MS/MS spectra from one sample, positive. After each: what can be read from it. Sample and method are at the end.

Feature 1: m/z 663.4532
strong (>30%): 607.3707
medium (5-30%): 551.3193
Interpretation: The ion is C42H64O4P+. This scan alone may not settle the call. Much of the strong signal is not assigned to this ion. Observed at 4200 s.

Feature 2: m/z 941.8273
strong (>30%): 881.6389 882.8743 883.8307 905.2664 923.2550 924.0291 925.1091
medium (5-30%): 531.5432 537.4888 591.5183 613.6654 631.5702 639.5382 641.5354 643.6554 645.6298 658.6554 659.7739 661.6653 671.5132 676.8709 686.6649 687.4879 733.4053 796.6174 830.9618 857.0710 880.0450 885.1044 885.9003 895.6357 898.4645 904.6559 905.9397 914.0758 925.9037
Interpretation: Ion formula probably C59H109N2O6+. This ion alone may not settle the call. Observed at 4207 s.

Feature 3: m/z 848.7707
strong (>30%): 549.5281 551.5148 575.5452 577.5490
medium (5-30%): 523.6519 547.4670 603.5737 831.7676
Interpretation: The ion is C53H102NO6+. This scan alone may not settle the call. Observed at 4209 s.

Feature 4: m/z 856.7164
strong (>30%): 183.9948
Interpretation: Ion formula probably C50H99NO7P+. This scan alone may not settle the call. Observed at 4215 s.

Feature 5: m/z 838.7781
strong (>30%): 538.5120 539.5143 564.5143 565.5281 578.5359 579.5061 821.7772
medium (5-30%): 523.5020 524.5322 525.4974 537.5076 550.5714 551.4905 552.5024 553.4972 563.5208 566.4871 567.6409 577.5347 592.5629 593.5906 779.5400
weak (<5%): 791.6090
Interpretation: Ion formula probably C52H102NO6+. What was isolated is the M+2 isotope of that ion. Observed at 4215 s.

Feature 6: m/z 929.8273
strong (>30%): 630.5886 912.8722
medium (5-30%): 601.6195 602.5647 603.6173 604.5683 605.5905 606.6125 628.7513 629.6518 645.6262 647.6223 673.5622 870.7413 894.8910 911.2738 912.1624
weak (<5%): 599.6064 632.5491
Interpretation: Ion formula probably C58H109N2O6+. This ion alone may not settle the call. Observed at 4221 s.

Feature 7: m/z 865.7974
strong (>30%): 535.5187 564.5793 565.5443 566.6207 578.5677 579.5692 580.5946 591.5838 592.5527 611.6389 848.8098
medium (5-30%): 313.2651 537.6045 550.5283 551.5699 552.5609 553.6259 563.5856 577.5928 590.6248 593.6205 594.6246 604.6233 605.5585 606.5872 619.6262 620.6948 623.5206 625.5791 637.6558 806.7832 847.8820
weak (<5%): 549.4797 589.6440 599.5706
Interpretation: Ion formula probably C53H105N2O6+. This ion alone may not settle the call. Observed at 4223 s.
Assigned peaks: 625.5791 C39H77O5+; 611.6389 C43H81N+•; 599.5706 C36H75N2O4+; 593.6205 C40H81O2+; 591.5838 C38H75N2O2+; 590.6248 C40H80NO+; 579.5692 C38H75O3+; 577.5928 C39H77O2+; 563.5856 C37H75N2O+; 535.5187 C34H67N2O2+; 313.2651 C21H33N2+

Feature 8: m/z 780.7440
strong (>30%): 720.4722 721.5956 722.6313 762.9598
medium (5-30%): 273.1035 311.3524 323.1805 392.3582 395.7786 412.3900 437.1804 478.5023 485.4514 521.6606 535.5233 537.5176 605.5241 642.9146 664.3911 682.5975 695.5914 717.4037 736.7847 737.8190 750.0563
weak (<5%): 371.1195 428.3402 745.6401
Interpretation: Ion formula probably C49H98NO5+. Observed at 4225 s.

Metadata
Species: Homo sapiens
MS platform: LTQ Orbitrap Velos
Run details: material: cultured lung cells, lipid extract; method: lipidomics LC-MS/MS, positive mode, C18 column, LTQ Orbitrap Velos; time: 0 h; extract: MPLEx chloroform/methanol, organic phase (lipids); strain: Calu-3; treatment: pandemic H1N1 influenza virus (Cal04)
Data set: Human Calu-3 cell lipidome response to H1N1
